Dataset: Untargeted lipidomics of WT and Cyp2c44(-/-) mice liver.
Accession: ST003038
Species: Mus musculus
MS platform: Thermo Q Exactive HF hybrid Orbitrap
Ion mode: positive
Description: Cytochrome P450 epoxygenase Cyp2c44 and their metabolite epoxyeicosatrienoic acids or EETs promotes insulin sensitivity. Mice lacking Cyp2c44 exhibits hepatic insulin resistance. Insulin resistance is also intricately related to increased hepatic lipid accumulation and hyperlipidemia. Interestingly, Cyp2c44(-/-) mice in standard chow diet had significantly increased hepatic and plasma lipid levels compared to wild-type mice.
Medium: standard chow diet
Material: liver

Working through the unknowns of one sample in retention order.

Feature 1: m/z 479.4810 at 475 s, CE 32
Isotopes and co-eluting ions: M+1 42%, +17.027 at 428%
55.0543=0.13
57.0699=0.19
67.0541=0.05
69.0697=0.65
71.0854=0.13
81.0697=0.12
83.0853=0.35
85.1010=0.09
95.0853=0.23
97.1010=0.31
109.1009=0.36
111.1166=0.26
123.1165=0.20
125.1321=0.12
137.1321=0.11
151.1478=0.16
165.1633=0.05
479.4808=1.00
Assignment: Tentative composition C32H63O2+. Estimated probability 0.78.
Annotated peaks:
55.0543 C4H7+
57.0699 C4H9+
67.0541 C5H7+
69.0697 C5H9+
71.0854 C5H11+
81.0697 C6H9+
83.0853 C6H11+
85.1010 C6H13+
95.0853 C7H11+
97.1010 C7H13+
109.1009 C8H13+
111.1166 C8H15+
125.1321 C9H17+
137.1321 C10H17+
151.1478 C11H19+
165.1633 C12H21+
479.4808 C32H63O2+ (precursor)

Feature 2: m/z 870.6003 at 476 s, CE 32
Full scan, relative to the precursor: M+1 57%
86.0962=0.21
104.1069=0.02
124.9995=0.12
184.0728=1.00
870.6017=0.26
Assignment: Tentative composition C51H85NO8P+. Estimated probability 0.89.
Annotated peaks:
86.0962 C5H12N+
124.9995 C2H6O4P+
184.0728 C5H15NO4P+
870.6017 C51H85NO8P+ (precursor)

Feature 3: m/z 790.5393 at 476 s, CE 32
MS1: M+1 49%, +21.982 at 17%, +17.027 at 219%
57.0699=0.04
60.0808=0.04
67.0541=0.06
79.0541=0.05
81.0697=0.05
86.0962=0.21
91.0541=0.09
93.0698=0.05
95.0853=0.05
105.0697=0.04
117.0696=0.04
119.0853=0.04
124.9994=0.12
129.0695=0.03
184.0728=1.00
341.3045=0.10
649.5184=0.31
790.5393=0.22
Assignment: Tentative composition C45H77NO8P+. Estimated probability 0.86.
Annotated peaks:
60.0808 C3H10N+
67.0541 C5H7+
79.0541 C6H7+
81.0697 C6H9+
86.0962 C5H12N+
91.0541 C7H7+
93.0698 C7H9+
95.0853 C7H11+
117.0696 C9H9+
124.9994 C2H6O4P+
184.0728 C5H15NO4P+
341.3045 C21H41O3+
649.5184 C43H69O4+
790.5393 C45H77NO8P+ (precursor)

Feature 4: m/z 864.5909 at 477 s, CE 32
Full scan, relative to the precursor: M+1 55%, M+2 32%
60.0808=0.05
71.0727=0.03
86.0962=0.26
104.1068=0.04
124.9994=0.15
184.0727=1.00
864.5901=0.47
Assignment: Tentative composition C52H83NO7P+. Another ion of the same compound would help confirm this. Estimated probability 0.79.
Annotated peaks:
60.0808 C3H10N+
86.0962 C5H12N+
104.1068 C5H14NO+
124.9994 C2H6O4P+
184.0727 C5H15NO4P+
864.5901 C52H83NO7P+ (precursor)

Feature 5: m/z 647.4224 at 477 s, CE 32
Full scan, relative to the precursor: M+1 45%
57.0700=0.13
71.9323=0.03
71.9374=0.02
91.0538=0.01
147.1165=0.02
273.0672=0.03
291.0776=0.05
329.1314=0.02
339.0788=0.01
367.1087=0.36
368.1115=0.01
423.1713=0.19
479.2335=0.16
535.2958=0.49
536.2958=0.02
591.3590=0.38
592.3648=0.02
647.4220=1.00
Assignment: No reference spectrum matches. Ranked ion formulas (unconfirmed): C41H60O4P+ 0.15. Losses from the precursor: C4H8 to 591.3590. Low-mass fragments fit 57.0700 C4H9+.

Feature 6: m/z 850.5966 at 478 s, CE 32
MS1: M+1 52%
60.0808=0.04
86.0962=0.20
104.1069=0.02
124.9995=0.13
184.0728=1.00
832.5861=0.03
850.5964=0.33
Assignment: A weak lead: PC 40:6;O, C48H84NO9P, [M+H]+. Estimated probability 0.68.
Annotated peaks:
86.0962 C5H12N+
124.9995 C2H6O4P+
184.0728 C5H15NO4P+
850.5964 C48H85NO9P+ (precursor)

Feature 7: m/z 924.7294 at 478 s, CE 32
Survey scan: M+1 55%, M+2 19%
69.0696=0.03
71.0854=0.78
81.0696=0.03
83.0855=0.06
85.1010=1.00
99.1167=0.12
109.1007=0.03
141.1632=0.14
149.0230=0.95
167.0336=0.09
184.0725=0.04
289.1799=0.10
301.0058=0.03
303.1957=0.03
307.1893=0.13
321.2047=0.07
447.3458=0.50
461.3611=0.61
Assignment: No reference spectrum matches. Formula: undetermined. Low-mass fragments fit 141.1632 C10H21+, 99.1167 C7H15+, 85.1010 C6H13+, 83.0855 C6H11+, 71.0854 C5H11+.

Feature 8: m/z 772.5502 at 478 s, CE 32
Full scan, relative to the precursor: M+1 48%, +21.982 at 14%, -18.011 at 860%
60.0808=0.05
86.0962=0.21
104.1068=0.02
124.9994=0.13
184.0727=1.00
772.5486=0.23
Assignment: Likely the lipid PC 34:3;O (C42H78NO9P, [M+H]+). Estimated probability 0.87.
Annotated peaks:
60.0808 C3H10N+
86.0962 C5H12N+
124.9994 C2H6O4P+
184.0727 C5H15NO4P+
772.5486 C42H79NO9P+ (precursor)
